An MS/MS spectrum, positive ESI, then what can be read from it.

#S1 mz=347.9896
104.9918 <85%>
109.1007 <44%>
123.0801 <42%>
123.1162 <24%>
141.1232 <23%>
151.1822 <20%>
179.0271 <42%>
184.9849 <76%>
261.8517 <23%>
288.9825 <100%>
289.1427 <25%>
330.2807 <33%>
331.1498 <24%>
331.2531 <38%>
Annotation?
Fragments with one fitting formula: 123.1162 C9H15+, 123.0801 C8H11O+, 109.1007 C8H13+. Eluted at 78.7 min.

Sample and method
Sample origin: Homo sapiens
Instrument: LTQ Orbitrap Velos
Study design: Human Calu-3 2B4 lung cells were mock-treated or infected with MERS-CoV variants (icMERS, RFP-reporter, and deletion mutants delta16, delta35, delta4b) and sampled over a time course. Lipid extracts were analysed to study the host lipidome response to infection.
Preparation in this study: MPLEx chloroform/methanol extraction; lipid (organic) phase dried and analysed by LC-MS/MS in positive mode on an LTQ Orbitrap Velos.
Treatment: mock infection
Time: 12 hours
Method: lipidomics, positive mode
Material: Calu-3 2B4 cells
Study: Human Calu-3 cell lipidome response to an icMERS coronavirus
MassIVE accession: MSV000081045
